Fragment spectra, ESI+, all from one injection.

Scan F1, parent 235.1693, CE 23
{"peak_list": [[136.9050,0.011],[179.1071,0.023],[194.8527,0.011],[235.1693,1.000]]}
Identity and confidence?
Tentative composition C15H23O2+. It comes off at 627 s.
Annotated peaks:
  235.1693 = precursor
  179.1071 = C11H15O2+

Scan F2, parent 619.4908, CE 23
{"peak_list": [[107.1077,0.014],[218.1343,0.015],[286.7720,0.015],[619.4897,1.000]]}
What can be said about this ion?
Ion formula C36H68NaO6+; adduct and structure open. Another ion of the same compound would help confirm this. It comes off at 627 s.

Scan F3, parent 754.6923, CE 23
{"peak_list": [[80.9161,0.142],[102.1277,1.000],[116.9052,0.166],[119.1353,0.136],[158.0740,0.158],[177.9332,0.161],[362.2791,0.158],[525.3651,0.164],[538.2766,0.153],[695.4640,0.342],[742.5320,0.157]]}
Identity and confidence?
Tentative composition C46H92NO6+. It comes off at 628 s.

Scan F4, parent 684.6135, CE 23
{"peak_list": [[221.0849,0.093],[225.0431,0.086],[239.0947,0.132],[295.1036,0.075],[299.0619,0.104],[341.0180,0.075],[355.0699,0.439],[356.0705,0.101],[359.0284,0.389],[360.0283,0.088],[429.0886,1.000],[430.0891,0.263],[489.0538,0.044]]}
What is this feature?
Likely siloxane background ion. The spectrum may be mixed. It comes off at 628 s.

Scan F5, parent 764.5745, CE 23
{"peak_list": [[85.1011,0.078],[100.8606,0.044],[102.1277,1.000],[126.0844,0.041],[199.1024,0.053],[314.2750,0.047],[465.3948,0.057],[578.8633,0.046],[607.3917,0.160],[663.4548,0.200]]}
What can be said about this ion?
Unassigned. It comes off at 630 s.

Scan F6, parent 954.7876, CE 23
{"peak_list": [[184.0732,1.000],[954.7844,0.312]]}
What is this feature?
C56H109NO8P+; most likely C56H108NO8P as [M+H]+. No structure assigned. It comes off at 630 s.
Annotated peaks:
  954.7844 = precursor
  184.0732 = C5H15NO4P+

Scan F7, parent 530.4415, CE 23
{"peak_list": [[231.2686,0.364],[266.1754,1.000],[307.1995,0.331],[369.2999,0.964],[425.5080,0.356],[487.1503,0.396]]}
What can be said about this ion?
Tentative composition C30H60NO6+. This scan alone may not settle the call. It comes off at 631 s.
Annotated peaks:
  369.2999 = C22H41O4+
  266.1754 = C15H24NO3+

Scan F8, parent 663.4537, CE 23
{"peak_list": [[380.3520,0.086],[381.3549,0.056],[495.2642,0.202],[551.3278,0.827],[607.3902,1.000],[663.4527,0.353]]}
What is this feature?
Likely Tris(2,4-di-tert-butylphenyl)phosphate, CC(C)(C)c1ccc(OP(=O)(Oc2ccc(C(C)(C)C)cc2C(C)(C)C)Oc2ccc(C(C)(C)C)cc2C(C)(C)C)c(C(C)(C)C)c1 (C42H63O4P, [M+H]+). Likely class: Organic phosphoric acids and derivatives. It comes off at 632 s.
Ranked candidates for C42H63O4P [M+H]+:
  Tris(2,4-di-tert-butylphenyl)phosphate, CC(C)(C)c1ccc(OP(=O)(Oc2ccc(C(C)(C)C)cc2C(C)(C)C)Oc2ccc(C(C)(C)C)cc2C(C)(C)C)c(C(C)(C)C)c1, p=78%
  not listed, p=22%
Annotated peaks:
  663.4527 = precursor
  607.3902 = C38H56O4P+
  551.3278 = C34H48O4P+
  495.2642 = C30H40O4P+

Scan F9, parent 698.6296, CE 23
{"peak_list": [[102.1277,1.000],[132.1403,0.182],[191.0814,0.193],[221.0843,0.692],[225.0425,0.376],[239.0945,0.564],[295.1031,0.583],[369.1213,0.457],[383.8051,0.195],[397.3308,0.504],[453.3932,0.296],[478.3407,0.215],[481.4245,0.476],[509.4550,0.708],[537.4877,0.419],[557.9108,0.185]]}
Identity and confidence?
Ion formula C42H84NO6+; adduct and structure open. It comes off at 634 s.

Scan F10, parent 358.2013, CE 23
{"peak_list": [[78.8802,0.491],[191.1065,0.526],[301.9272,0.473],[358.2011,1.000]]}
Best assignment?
Tentative composition C21H28NO4+. It comes off at 635 s.

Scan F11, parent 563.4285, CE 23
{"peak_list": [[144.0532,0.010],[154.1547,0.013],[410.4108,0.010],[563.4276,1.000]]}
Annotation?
Ion formula C32H60NaO6+; adduct and structure open. Another ion of the same compound would help confirm this. It comes off at 635 s.

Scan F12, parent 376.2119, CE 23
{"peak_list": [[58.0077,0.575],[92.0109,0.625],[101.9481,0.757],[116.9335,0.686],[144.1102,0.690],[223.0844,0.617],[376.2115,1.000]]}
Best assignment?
Tentative composition C21H30NO5+. This scan alone may not settle the call. Some main peaks are unassigned, so the spectrum may be mixed. It comes off at 636 s.

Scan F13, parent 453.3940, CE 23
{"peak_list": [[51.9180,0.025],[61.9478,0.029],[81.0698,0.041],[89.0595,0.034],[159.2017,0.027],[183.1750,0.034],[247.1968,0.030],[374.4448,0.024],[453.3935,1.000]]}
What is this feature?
Tentative composition C28H53O4+. Possibly formed in the source. It comes off at 636 s.

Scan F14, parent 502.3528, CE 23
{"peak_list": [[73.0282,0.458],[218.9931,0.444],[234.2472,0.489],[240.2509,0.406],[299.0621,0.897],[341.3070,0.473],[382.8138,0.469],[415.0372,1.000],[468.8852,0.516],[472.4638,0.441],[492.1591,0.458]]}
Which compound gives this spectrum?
Likely siloxane background ion. This scan alone may not settle the call. It comes off at 636 s.

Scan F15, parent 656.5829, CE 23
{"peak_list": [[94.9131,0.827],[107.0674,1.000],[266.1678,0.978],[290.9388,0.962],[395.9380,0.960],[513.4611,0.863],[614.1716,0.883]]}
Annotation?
Tentative composition C39H78NO6+. This scan alone may not settle the call. Some main peaks are unassigned, so the spectrum may be mixed. It comes off at 636 s.

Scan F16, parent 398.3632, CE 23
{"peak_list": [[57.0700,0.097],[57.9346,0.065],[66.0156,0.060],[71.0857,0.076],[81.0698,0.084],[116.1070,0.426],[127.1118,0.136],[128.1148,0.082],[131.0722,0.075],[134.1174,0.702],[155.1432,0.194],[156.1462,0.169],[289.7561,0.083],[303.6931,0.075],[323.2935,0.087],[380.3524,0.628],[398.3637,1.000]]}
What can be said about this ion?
A weak lead: FA 18:1 amide of diisopropanolamine, C24H47NO3, [M+H]+. The spectrum may be mixed. It comes off at 637 s.
Annotated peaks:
  398.3637 = precursor
  380.3524 = C24H46NO2+
  323.2935 = C21H39O2+
  155.1432 = C10H19O+
  134.1174 = C6H16NO2+
  127.1118 = C8H15O+
  116.1070 = C6H14NO+
  81.0698 = C6H9+
  71.0857 = C5H11+
  57.0700 = C4H9+

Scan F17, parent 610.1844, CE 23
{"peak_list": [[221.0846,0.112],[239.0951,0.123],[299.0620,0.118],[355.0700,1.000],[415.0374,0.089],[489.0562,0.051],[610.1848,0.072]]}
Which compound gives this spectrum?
Likely siloxane background ion. It comes off at 637 s.

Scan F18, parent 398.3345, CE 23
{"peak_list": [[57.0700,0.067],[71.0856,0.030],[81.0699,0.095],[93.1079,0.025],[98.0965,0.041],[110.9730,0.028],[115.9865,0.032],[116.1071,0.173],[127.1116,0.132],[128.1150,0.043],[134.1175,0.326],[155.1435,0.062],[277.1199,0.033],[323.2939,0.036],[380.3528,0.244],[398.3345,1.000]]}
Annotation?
Ion formula C24H45O4+; adduct and structure open. The selected precursor is its M+1 isotope peak. It comes off at 638 s.

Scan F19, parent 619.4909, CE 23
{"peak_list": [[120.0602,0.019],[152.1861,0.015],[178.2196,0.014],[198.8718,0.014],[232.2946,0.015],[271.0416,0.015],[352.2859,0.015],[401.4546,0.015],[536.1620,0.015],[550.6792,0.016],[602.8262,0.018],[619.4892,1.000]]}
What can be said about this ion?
Ion formula C36H68NaO6+; adduct and structure open. Another ion of the same compound would help confirm this. It comes off at 638 s.

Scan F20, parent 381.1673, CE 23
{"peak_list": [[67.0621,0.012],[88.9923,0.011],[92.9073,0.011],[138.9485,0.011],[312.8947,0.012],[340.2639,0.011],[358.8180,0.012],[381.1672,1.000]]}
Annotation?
Tentative composition C21H26NaO5+. Another ion of the same compound would help confirm this. It comes off at 639 s.

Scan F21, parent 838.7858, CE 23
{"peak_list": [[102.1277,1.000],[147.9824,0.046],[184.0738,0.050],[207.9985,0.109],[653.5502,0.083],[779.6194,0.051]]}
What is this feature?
Tentative composition C52H104NO6+. It comes off at 640 s.

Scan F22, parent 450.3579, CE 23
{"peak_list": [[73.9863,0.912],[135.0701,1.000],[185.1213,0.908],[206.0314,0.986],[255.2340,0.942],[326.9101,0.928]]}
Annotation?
Tentative composition C27H48NO4+. This scan alone may not settle the call. It comes off at 640 s.

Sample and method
Species: Homo sapiens
Acquired on: Thermo Orbitrap Exploris 240
Sample metadata: time: 72 hours post infection; strain: HFF-hTERT fibroblasts; material: cultured fibroblast cells; treatment: HCMV infection (TB40/E-GFP); chromatography: Reversed phase; Phenomenex Kinetex C18 (100 x 2.1mm,2.6um); sample source: Primary human fibroblast cells (HFF)
Dataset: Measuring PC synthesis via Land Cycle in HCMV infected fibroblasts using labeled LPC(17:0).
